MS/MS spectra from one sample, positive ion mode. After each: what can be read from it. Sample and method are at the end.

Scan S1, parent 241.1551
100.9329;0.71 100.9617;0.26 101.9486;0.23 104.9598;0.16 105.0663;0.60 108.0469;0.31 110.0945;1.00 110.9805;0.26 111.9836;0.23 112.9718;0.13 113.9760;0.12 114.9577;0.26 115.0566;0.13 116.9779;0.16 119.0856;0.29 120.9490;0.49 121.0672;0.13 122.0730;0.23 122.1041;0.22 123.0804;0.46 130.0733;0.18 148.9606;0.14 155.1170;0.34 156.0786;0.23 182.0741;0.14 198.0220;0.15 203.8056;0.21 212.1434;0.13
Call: Ion formula probably C12H21N2O3+. Some main peaks are unassigned, so the spectrum may be mixed. Elutes at 18.1 min.

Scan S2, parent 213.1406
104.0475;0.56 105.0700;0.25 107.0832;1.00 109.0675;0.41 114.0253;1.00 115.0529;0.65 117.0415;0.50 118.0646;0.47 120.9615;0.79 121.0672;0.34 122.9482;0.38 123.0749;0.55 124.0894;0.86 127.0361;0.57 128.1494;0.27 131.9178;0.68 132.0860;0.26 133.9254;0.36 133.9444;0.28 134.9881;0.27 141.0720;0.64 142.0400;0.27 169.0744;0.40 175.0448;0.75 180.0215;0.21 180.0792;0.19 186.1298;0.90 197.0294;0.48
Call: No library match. Formula: undetermined. Neutral losses: HCN to 186.1298. Small ions: 105.0700 C8H9+. Elutes at 18.1 min.

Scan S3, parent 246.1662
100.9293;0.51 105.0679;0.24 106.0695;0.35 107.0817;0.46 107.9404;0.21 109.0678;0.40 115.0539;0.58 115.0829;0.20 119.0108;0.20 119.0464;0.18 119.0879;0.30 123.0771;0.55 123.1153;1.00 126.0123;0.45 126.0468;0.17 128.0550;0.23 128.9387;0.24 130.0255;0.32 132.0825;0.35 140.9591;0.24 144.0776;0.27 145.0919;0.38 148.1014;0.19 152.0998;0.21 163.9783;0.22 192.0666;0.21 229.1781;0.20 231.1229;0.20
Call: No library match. Formula: undetermined. Elutes at 18.2 min.

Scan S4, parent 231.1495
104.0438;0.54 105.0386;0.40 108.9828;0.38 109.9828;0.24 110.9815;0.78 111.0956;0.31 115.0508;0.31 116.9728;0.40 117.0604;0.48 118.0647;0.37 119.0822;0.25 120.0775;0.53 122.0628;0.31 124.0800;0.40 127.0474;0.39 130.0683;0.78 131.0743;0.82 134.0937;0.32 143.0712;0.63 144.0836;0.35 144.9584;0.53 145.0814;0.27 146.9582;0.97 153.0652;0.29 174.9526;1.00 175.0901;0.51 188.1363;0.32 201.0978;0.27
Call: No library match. Formula: undetermined. Small ions: 118.0647 C8H8N+. Elutes at 18.2 min.

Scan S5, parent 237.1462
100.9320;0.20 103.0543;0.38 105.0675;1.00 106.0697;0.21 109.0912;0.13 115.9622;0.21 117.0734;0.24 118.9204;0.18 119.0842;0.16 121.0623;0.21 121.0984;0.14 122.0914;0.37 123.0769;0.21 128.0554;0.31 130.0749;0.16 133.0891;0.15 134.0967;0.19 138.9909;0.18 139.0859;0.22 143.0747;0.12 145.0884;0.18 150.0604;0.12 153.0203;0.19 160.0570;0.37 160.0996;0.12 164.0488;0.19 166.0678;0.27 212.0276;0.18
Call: Ion formula probably C12H22NaO3+. Some main peaks are unassigned, so the spectrum may be mixed. Elutes at 18.2 min.

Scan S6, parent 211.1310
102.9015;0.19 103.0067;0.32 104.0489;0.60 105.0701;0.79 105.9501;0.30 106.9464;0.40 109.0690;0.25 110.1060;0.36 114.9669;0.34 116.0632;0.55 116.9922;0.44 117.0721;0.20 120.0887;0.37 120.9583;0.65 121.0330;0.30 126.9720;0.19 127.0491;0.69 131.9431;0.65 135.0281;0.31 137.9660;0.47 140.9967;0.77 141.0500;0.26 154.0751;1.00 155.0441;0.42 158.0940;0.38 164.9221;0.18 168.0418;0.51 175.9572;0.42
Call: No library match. Formula: undetermined. Elutes at 18.3 min.

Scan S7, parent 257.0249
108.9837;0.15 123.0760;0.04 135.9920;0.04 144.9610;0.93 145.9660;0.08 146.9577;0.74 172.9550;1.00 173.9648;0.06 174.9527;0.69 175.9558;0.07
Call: Reads as inorganic or metal-containing ion. Elutes at 18.3 min.

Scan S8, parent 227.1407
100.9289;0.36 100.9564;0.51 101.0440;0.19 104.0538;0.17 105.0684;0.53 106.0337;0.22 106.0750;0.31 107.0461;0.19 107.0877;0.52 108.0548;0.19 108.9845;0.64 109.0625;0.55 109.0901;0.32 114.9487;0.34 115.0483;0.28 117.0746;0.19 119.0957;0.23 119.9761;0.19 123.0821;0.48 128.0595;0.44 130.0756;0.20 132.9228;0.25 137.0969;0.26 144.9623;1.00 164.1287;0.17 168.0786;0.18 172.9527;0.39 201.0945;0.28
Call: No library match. Formula: undetermined. Small ions: 137.0969 C9H13O+. Elutes at 18.4 min.

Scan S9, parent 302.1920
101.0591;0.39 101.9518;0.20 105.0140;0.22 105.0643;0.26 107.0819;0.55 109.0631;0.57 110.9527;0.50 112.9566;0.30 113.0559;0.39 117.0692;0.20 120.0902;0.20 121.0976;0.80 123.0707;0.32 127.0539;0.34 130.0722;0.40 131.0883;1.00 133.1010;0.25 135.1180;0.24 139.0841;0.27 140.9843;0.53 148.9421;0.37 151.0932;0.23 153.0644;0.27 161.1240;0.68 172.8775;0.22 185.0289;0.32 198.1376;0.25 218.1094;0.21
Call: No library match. Formula: undetermined. Small ions: 135.1180 C10H15+, 133.1010 C10H13+, 127.0539 C10H7+, 121.0976 C4H13N2O2+, 107.0819 C3H11N2O2+. Elutes at 18.4 min.

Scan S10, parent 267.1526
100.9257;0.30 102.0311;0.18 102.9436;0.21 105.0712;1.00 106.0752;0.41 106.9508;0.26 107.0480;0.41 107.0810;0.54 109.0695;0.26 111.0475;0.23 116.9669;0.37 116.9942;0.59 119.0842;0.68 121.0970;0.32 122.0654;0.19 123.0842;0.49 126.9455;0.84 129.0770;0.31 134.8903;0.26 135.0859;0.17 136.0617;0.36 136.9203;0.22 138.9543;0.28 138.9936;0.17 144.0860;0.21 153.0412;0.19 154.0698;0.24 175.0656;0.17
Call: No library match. Formula: undetermined. Small ions: 107.0810 C3H11N2O2+. Elutes at 18.4 min.

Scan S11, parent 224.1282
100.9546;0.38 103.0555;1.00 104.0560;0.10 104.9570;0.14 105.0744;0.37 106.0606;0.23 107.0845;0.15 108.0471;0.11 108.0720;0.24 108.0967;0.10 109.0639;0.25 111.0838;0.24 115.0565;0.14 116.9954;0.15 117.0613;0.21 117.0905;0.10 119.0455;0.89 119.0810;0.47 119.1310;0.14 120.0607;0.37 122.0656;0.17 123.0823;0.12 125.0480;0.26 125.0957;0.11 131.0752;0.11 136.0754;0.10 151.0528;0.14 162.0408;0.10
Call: Ion formula probably C12H18NO3+. Some main peaks are unassigned, so the spectrum may be mixed. Elutes at 18.5 min.

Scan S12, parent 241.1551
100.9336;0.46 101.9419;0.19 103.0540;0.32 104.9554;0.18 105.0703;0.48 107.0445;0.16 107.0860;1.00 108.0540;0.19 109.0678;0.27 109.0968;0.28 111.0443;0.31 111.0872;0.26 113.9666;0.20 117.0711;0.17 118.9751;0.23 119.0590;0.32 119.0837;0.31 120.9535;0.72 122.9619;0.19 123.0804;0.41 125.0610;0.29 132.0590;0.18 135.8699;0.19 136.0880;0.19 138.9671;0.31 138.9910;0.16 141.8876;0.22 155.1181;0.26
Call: Ion formula probably C12H21N2O3+. Some main peaks are unassigned, so the spectrum may be mixed. Elutes at 18.5 min.

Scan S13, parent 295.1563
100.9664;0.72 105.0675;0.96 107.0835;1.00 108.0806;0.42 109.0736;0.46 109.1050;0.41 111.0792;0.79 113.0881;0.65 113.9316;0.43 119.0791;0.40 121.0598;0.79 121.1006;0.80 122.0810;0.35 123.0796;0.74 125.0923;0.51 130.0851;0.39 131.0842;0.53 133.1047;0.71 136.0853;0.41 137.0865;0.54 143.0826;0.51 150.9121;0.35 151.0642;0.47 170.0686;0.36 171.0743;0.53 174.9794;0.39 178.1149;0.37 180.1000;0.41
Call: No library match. Formula: undetermined. Small ions: 121.1006 C9H13+, 108.0806 C7H10N+. Elutes at 18.5 min.

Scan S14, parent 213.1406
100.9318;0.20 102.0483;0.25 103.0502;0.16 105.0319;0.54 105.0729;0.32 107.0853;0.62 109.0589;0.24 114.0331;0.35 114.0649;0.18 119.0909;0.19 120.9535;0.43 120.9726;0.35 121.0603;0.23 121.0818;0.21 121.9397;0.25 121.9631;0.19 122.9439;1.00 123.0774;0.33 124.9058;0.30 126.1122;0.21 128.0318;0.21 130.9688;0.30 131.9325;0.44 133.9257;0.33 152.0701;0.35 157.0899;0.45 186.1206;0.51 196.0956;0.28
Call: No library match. Formula: undetermined. Small ions: 107.0853 C8H11+. Elutes at 18.6 min.

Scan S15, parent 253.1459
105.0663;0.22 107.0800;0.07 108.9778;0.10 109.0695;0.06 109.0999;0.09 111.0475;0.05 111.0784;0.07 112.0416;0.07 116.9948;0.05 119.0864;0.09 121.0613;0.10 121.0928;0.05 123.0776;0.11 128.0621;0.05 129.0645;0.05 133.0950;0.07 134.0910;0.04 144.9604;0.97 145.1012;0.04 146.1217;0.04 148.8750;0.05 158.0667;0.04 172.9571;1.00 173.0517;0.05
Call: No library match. Formula: undetermined. Small ions: 119.0864 C9H11+. Elutes at 18.6 min.

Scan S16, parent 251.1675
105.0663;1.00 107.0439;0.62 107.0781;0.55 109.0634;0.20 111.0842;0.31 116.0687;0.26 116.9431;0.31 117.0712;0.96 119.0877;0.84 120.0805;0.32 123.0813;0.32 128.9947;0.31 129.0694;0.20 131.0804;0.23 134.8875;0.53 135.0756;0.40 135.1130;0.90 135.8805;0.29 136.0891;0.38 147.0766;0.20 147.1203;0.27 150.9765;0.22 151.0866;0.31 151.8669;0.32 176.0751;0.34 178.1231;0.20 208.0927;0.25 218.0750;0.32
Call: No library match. Formula: undetermined. Elutes at 18.6 min.

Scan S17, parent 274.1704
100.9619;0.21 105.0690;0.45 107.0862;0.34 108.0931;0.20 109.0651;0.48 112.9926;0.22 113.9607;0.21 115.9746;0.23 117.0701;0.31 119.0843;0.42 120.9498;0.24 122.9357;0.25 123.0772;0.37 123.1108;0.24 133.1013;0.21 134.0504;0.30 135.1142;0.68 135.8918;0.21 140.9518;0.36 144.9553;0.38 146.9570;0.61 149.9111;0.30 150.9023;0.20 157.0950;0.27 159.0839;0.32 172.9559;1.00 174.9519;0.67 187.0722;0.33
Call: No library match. Formula: undetermined. Small ions: 107.0862 C8H11+. Elutes at 18.6 min.

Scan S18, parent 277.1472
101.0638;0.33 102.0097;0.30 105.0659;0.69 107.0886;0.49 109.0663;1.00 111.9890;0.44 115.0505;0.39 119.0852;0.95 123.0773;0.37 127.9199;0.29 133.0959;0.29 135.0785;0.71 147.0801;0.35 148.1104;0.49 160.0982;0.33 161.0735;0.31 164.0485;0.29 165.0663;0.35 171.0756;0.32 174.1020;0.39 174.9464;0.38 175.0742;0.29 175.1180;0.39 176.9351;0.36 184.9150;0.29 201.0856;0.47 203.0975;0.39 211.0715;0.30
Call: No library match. Formula: undetermined. Small ions: 174.1020 C10H12N3+, 119.0852 C9H11+, 105.0659 C3H9N2O2+. Elutes at 18.7 min.

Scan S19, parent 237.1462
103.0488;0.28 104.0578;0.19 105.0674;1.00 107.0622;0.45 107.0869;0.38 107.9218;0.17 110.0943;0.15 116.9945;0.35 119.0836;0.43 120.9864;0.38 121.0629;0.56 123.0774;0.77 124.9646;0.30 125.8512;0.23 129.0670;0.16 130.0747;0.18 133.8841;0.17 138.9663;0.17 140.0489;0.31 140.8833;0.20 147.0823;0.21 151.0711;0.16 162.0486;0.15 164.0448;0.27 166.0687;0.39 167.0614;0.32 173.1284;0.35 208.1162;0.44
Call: Ion formula probably C12H22NaO3+. Some main peaks are unassigned, so the spectrum may be mixed. Elutes at 18.7 min.

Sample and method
Listed for the study as a whole: rat, mouse
Instrument: 6530 QTOF/MS
Preparation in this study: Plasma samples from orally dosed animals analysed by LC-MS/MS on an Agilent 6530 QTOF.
Time: 1 h
Material: plasma
Dataset: sildenafil oral dosing in vivo data at rat, mouse
